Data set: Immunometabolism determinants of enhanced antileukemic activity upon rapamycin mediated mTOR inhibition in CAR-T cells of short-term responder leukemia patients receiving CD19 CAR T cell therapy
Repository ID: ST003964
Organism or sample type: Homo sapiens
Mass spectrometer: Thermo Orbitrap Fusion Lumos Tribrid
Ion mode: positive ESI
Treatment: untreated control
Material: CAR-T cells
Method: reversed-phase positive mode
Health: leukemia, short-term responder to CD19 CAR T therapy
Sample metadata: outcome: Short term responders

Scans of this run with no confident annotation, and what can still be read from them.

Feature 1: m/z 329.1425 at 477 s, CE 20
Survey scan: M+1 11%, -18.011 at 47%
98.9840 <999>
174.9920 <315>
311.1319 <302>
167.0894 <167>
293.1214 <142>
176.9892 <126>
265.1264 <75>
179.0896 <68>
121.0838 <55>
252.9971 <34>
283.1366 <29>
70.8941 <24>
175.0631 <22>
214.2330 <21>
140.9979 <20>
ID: Neutral losses: H2O to 311.1319, 2 H2O to 293.1214, C6H10O5 to 167.0894.

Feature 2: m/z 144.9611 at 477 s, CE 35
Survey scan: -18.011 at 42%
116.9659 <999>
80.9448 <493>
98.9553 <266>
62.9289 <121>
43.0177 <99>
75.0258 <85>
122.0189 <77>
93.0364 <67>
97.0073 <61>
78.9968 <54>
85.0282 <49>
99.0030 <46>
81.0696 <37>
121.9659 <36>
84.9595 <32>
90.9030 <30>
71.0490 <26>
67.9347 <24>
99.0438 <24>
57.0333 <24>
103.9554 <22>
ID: Neutral losses: CO to 116.9659, CH2O2 to 98.9553, CH2O2 + H2O to 80.9448.

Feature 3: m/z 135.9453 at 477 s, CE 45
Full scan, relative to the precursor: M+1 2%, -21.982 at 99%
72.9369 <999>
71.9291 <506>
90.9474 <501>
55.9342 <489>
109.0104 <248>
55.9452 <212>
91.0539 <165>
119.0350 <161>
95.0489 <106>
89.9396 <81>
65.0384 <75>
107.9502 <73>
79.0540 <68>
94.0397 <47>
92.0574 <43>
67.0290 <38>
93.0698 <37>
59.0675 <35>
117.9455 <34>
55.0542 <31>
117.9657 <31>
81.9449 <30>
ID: Likely inorganic or metal-containing ion. (p = 0.80)

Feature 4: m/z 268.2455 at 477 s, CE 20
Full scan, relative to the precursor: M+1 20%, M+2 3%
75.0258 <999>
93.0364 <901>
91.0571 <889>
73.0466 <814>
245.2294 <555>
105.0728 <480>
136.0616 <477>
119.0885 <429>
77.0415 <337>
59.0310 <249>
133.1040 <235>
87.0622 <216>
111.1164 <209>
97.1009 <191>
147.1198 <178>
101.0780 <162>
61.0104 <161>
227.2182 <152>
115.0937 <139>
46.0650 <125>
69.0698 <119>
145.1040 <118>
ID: By mass alone: 46.0650 C2H8N+.

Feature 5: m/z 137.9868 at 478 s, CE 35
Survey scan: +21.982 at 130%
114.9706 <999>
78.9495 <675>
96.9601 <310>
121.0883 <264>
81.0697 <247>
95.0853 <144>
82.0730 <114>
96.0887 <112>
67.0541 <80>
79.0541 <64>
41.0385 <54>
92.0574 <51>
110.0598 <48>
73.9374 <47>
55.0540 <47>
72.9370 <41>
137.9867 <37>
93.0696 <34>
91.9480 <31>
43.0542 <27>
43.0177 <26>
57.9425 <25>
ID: Not annotated.

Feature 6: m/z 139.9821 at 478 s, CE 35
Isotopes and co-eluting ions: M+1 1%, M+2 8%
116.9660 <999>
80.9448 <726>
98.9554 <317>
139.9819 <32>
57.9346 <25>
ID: Likely inorganic or metal-containing ion. (p = 0.80)

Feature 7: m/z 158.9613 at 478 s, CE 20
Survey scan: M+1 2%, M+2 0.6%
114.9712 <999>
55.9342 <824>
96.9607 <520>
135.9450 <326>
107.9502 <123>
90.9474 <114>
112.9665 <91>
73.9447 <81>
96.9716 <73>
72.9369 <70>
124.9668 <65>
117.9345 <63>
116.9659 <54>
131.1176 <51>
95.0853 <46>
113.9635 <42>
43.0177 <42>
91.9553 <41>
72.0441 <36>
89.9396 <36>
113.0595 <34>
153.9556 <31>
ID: Likely inorganic or metal-containing ion. (p = 0.80)

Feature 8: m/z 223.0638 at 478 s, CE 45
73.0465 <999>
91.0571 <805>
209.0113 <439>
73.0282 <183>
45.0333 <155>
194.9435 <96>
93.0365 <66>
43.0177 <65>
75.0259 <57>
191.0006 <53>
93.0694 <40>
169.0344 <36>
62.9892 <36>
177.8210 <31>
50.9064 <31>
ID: Likely metal adduct ion. (p = 0.91)
